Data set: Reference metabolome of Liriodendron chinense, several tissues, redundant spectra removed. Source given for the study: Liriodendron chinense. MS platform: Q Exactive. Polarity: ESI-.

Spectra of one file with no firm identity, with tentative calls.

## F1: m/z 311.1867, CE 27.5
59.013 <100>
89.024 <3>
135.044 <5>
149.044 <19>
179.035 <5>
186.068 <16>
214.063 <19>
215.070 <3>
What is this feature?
Tentative composition C17H27O5-.

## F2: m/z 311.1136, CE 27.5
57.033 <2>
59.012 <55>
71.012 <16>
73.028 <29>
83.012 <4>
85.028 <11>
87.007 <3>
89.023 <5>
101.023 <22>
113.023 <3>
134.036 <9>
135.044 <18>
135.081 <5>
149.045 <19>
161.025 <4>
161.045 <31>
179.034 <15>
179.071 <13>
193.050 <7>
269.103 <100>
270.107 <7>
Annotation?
Ion C15H19O7-, likely [M-H]- of C15H20O7; structure open.

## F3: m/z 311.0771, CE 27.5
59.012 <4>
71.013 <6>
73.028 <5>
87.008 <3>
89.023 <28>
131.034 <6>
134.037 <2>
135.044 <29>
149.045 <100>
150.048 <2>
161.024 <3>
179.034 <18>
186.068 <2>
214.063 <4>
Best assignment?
Tentative composition C14H15O8-. The call may need more than this one scan.

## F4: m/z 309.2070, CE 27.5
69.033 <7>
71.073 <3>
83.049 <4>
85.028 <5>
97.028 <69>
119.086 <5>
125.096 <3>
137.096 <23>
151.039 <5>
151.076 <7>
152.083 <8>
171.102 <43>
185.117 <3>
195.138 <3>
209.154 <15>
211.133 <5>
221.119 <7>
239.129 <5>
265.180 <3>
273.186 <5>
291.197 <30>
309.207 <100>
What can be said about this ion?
Mass differences fit H2O to 291.197.

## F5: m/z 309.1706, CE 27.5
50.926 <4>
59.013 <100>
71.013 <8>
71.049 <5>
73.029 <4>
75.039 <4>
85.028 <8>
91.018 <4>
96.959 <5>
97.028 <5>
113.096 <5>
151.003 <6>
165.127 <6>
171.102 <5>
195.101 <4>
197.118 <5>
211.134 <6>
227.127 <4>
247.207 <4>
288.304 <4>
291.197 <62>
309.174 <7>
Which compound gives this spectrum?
Composition C17H25O5-; not identified further.

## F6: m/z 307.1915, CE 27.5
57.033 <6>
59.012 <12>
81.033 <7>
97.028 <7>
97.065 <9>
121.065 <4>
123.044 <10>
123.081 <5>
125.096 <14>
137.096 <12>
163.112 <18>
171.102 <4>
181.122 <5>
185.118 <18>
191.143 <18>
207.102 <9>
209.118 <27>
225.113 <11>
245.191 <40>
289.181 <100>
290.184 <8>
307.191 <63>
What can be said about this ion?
Candidate ion formulas, none certain: C18H27O4- (score 0.95, explains 22%). If C18H27O4-: fragments: 289.181 C18H25O3-, 245.191 C17H25O-, 225.113 C12H17O4-, 209.118 C12H17O3-, 185.118 C10H17O3-, 123.081 C8H11O-. Mass differences fit H2O to 289.181.

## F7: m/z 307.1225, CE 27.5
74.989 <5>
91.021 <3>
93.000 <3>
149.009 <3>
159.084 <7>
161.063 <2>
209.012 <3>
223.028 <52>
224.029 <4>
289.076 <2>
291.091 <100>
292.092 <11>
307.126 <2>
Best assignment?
Candidate ion formulas, none certain: C13H23O6S- (score 0.12, explains 48%).

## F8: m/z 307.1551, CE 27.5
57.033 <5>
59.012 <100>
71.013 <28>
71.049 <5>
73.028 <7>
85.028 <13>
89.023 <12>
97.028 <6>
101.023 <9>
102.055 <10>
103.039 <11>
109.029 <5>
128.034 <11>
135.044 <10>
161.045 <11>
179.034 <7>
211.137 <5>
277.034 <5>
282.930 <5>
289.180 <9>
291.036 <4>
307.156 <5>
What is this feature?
Ion C17H23O5-, likely [M-H]- of C17H24O5; structure open.
